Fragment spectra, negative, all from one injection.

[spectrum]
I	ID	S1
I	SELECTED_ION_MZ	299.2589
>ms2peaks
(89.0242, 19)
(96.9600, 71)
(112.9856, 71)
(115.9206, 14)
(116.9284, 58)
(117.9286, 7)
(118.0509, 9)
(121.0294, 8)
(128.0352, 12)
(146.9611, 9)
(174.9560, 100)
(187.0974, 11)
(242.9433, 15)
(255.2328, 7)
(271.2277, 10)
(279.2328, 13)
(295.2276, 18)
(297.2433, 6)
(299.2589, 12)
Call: Best ion formula, uncertain: C18H35O3-. Some main peaks are unassigned, so the spectrum may be mixed.

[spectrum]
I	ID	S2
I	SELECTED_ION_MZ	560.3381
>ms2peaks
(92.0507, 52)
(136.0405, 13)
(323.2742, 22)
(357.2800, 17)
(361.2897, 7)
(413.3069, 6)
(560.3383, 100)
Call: Tentative formulas, best first: C35H46NO5- 0.88. The first would be C35H47NO5 as [M-H]-. Under C35H46NO5-: main product ions: 413.3069 C27H41O3-, 361.2897 C27H37-, 357.2800 C24H37O2-, 323.2742 C24H35-, 136.0405 C7H6NO2-, 92.0507 C6H6N-.

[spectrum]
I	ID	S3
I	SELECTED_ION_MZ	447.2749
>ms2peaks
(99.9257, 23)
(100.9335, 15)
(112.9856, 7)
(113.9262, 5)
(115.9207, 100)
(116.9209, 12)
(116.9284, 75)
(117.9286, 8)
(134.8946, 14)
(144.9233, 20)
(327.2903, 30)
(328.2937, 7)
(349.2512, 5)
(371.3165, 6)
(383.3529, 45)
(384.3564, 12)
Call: Composition C26H39O6-; not identified further. This scan alone may not settle the call. Some main peaks are unassigned, so the spectrum may be mixed.

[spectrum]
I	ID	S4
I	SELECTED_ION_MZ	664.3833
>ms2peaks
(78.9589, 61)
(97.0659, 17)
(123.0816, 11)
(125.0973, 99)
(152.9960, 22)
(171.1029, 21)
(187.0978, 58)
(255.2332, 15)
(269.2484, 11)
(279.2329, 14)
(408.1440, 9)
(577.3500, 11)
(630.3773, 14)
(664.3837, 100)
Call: Tentative formulas, best first: C32H59NO11P- 0.90. The first would be C32H60NO11P as [M-H]-. Under C32H59NO11P-: fragments: 577.3500 C29H54O9P-, 408.1440 C16H27NO9P-, 279.2329 C18H31O2-, 269.2484 C17H33O2-, 255.2332 C16H31O2-, 187.0978 C9H15O4-, 171.1029 C9H15O3-, 152.9960 C3H6O5P-, 125.0973 C8H13O-, 123.0816 C8H11O-, 97.0659 C6H9O-, 78.9589 O3P-.

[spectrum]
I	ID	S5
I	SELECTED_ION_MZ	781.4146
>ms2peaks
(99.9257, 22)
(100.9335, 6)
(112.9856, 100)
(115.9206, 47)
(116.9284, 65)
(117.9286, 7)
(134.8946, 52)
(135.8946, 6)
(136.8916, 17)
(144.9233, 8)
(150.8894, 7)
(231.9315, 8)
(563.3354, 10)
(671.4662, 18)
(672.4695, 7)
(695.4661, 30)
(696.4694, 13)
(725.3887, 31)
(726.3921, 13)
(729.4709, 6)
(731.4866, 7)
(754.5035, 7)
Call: Best ion formula, uncertain: C37H66O15P-. This scan alone may not settle the call. Some main peaks are unassigned, so the spectrum may be mixed.

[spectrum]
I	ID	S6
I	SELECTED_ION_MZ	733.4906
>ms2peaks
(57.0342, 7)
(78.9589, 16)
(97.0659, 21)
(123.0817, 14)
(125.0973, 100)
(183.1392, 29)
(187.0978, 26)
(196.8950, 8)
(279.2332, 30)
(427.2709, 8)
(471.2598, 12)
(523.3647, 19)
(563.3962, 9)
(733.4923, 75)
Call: Best ion formula, uncertain: C42H69O10-.
Assigned peaks: 733.4923 C42H69O10- precursor; 563.3962 C33H55O7-; 523.3647 C30H51O7-; 471.2598 C24H39O9-; 427.2709 C23H39O7-; 279.2332 C18H31O2-; 187.0978 C9H15O4-; 183.1392 C11H19O2-; 125.0973 C8H13O-; 123.0817 C8H11O-; 97.0659 C6H9O-; 57.0342 C3H5O-

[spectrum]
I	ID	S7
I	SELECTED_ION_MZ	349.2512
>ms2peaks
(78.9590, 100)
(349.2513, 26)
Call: Ion C18H38O4P-, likely [M-H]- of C18H39O4P; structure open. Likely class: Organic phosphoric acids and derivatives.
Assigned peaks: 349.2513 C18H38O4P- precursor; 78.9590 O3P-
Ranked candidates for C18H39O4P [M-H]-: octadecyl dihydrogen phosphate, CCCCCCCCCCCCCCCCCCOP(=O)(O)O, p=0.22; something else, p=0.78

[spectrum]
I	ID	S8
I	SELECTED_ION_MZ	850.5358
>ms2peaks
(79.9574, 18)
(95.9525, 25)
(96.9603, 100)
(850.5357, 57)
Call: Tentatively the lipid SHexCer 36:2;O2 (C42H79NO11S, [M+HCOO]-).
Assigned peaks: 850.5357 C43H80NO13S- precursor; 96.9603 HO4S-

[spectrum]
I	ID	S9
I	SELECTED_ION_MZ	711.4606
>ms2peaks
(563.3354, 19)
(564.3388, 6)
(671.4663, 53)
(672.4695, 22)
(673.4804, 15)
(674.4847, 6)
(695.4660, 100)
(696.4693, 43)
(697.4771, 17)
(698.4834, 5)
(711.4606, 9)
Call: Best ion formula, uncertain: C39H68O9P-.

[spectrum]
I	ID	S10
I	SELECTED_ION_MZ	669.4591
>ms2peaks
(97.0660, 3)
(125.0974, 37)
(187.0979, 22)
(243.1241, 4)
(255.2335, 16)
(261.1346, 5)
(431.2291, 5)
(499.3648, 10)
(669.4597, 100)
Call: Best ion formula, uncertain: C37H65O10-.
Assigned peaks: 669.4597 C37H65O10- precursor; 499.3648 C28H51O7-; 431.2291 C21H35O9-; 261.1346 C12H21O6-; 255.2335 C16H31O2-; 243.1241 C12H19O5-; 187.0979 C9H15O4-; 125.0974 C8H13O-; 97.0660 C6H9O-

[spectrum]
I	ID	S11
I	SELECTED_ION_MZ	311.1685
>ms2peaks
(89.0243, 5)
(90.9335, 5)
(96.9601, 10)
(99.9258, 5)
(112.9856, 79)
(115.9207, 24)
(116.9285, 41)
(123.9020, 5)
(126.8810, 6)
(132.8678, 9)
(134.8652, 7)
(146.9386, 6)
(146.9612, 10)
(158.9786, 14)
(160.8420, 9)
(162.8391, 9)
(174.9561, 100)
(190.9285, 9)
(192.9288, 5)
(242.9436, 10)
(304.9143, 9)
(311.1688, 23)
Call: Composition C17H27O3S-; not identified further. This scan alone may not settle the call. Some main peaks are unassigned, so the spectrum may be mixed.

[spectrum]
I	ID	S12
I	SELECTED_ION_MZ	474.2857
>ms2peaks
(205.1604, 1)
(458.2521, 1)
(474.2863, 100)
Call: Best ion formula, uncertain: C28H42O4P-. The selected precursor is its M+1 isotope peak.

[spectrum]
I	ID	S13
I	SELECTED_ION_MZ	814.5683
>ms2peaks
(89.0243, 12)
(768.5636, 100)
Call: Best ion formula, uncertain: C44H80NO12-. This scan alone may not settle the call.
Assigned peaks: 768.5636 C43H78NO10- loss of CH2O2; 89.0243 C3H5O3-

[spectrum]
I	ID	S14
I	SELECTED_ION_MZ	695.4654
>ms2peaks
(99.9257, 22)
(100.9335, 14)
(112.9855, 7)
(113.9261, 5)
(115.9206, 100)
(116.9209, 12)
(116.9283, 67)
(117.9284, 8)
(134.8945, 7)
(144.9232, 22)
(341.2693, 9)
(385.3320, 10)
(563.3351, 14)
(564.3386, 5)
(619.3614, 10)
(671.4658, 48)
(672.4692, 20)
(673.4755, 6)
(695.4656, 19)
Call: Composition C39H68O8P-; not identified further. This scan alone may not settle the call. Some main peaks are unassigned, so the spectrum may be mixed.

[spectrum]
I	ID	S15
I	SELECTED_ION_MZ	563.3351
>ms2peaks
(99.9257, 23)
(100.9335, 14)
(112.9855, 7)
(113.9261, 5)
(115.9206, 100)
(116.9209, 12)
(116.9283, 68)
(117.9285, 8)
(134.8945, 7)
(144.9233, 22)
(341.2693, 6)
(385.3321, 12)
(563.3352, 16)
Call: Composition C28H52O9P-; not identified further. This scan alone may not settle the call. Some main peaks are unassigned, so the spectrum may be mixed.

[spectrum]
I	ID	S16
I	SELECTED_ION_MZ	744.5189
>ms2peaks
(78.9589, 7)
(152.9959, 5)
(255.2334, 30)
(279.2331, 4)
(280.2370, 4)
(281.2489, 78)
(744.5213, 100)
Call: Best ion formula, uncertain: C40H75NO9P-.
Assigned peaks: 744.5213 C40H75NO9P- precursor; 281.2489 C18H33O2-; 279.2331 C18H31O2-; 255.2334 C16H31O2-; 152.9959 C3H6O5P-; 78.9589 O3P-
Ranked candidates for C40H76NO9P [M-H]-: CCCCCCCCC=CCCCCCCCC(=O)OC(COC(=O)CCCCCCCCCCCCCCC)COP(=O)(O)OCC(N)C=O, p=0.19; CCCCCCCCCCCC=CCCCCC(=O)OCC(COP(=O)(O)OCCNC(=O)CCCCCCCCCCCCC)OC(=O)CC, p=0.04; something else, p=0.77

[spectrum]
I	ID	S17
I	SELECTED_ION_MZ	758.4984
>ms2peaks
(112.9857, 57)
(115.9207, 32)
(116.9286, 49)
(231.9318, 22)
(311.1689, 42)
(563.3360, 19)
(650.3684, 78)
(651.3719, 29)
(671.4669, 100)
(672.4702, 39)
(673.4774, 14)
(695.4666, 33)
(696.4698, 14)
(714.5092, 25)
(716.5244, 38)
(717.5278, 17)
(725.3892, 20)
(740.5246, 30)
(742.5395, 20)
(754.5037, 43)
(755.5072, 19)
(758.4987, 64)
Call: Ion C40H73NO10P-, likely [M-H]- of C40H74NO10P; structure open. Some main peaks are unassigned, so the spectrum may be mixed.

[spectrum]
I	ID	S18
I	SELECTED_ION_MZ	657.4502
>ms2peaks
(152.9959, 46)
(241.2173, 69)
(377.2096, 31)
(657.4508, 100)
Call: Likely the lipid PA 33:2 (C36H67O8P, [M-H]-).
Assigned peaks: 657.4508 C36H66O8P- precursor; 377.2096 C18H34O6P-; 241.2173 C15H29O2-; 152.9959 C3H6O5P-

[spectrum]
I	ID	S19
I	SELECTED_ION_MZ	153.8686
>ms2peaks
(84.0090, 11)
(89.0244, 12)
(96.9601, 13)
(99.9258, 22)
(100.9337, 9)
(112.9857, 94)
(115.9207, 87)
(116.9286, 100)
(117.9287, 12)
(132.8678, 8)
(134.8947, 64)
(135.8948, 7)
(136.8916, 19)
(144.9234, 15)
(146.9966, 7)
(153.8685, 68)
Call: Reads as inorganic or metal-containing ion.

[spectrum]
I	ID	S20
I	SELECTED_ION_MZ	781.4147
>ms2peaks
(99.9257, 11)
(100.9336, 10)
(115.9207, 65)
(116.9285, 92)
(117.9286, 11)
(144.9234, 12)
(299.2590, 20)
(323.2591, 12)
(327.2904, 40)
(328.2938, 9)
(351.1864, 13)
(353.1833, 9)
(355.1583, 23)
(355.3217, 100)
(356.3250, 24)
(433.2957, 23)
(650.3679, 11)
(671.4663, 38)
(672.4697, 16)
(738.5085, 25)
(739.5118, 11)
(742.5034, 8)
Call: Best ion formula, uncertain: C37H66O15P-. This scan alone may not settle the call. Some main peaks are unassigned, so the spectrum may be mixed.

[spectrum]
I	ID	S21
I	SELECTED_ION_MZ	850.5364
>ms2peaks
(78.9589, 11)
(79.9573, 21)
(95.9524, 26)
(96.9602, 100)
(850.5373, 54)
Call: Tentatively the lipid SHexCer 36:2;O2 (C42H79NO11S, [M+HCOO]-).
Assigned peaks: 850.5373 C43H80NO13S- precursor; 96.9602 HO4S-

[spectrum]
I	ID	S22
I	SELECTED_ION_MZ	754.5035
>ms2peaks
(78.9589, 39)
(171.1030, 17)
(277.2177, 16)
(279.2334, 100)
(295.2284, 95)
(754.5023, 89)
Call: Likely the lipid PE 36:4;O (C41H74NO9P, [M-H]-).
Assigned peaks: 754.5023 C41H73NO9P- precursor; 295.2284 C18H31O3-; 279.2334 C18H31O2-; 277.2177 C18H29O2-; 171.1030 C9H15O3-; 78.9589 O3P-
